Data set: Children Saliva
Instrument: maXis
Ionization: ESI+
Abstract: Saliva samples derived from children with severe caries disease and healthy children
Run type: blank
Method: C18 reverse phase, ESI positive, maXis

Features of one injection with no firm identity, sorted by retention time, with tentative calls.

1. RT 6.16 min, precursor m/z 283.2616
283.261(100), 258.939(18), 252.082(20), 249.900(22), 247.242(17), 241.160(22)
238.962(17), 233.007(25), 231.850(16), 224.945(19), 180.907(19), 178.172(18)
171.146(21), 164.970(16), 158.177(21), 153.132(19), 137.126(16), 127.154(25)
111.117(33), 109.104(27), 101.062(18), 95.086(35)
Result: Ion formula probably C18H35O2+. This scan alone may not settle the call. Much of the strong signal is not assigned to this ion.

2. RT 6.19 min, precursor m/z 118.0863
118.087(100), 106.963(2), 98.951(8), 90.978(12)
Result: Ion formula probably C5H12NO2+.

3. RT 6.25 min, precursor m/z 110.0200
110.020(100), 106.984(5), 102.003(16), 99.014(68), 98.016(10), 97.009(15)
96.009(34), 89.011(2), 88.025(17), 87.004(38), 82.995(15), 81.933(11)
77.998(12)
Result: Reads as magnesium adduct ion (MgC2H7O2Na+). This scan alone may not settle the call.

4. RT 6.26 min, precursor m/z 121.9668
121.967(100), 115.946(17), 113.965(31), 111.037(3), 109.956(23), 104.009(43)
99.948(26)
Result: Likely inorganic or metal-containing ion.

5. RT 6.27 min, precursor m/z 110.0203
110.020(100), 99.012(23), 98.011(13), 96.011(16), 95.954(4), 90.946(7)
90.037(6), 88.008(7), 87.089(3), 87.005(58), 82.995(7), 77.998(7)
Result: Reads as magnesium adduct ion (MgC2H7O2Na+).

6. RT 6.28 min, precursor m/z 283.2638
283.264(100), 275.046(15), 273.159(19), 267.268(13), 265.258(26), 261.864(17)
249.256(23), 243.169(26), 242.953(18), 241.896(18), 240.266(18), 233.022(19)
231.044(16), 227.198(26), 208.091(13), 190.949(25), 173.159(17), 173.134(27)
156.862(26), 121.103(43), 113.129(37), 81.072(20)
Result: Ion formula probably C18H35O2+. Much of the strong signal is not assigned to this ion.

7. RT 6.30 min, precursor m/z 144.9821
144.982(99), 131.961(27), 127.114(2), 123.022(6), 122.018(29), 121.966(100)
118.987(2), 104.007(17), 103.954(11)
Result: Reads as iron adduct ion (FeC3H7NO2+). This scan alone may not settle the call.

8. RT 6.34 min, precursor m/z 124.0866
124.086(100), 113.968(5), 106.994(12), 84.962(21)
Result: Ion formula probably C6H10N3+. This scan alone may not settle the call.

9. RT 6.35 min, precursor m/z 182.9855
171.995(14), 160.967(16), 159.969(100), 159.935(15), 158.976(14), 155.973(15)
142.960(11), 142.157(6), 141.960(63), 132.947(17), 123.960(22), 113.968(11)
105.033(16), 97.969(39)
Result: Likely inorganic or metal-containing ion.

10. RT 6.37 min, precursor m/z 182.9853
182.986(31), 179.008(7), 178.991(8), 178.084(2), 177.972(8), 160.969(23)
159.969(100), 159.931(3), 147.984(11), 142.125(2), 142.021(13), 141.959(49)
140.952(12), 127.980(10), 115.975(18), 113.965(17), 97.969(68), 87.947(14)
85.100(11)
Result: Likely inorganic or metal-containing ion.

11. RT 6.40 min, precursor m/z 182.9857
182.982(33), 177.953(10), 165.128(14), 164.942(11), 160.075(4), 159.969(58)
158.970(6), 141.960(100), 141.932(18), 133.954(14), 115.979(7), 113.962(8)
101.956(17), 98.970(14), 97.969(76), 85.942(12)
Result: Reads as iron adduct ion (FeC5H7N2O2+).

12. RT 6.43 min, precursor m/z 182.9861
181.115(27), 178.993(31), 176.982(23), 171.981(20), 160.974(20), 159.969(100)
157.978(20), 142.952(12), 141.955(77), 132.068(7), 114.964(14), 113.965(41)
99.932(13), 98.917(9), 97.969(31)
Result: Likely inorganic or metal-containing ion.

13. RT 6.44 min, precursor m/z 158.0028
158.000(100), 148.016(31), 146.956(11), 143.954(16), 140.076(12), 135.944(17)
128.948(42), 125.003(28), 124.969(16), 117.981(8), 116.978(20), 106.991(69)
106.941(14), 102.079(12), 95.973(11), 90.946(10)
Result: Likely inorganic or metal-containing ion.

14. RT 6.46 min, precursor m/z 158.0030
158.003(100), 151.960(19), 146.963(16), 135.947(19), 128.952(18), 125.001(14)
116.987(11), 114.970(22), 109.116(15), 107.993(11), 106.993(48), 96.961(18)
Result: Likely inorganic or metal-containing ion. This scan alone may not settle the call.

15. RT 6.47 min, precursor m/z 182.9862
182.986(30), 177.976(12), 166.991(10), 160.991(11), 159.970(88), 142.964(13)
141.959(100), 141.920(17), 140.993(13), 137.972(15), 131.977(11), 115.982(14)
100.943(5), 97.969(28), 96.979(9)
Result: Likely inorganic or metal-containing ion.

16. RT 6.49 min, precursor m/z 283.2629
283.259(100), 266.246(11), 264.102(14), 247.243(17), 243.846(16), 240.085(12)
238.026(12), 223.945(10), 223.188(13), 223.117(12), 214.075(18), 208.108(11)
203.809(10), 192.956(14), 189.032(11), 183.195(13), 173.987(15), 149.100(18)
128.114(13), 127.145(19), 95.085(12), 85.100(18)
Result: No confident match or formula.

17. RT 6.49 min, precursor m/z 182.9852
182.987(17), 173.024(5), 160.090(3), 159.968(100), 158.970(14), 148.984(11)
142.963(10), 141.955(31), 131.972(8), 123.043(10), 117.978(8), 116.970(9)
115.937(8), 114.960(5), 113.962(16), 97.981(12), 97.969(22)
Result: Likely inorganic or metal-containing ion.

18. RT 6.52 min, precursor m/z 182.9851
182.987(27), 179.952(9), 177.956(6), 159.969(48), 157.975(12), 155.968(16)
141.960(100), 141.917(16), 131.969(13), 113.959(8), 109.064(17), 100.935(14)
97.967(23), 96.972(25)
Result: Likely inorganic or metal-containing ion.

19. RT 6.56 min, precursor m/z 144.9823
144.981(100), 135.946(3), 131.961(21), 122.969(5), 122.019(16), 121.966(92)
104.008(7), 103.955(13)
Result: Reads as iron adduct ion (FeC3H7NO2+).

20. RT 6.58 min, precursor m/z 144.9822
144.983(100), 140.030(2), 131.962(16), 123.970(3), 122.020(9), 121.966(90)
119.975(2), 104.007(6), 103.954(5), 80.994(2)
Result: Reads as iron adduct ion (FeC3H7NO2+). This scan alone may not settle the call.

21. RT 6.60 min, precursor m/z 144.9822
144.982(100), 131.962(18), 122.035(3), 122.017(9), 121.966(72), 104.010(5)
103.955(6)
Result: Likely inorganic or metal-containing ion.

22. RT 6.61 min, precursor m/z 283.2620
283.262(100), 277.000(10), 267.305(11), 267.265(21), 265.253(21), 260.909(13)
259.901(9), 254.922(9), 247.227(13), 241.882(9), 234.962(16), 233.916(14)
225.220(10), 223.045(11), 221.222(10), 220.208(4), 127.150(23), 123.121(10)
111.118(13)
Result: Ion formula probably C18H35O2+. This scan alone may not settle the call.
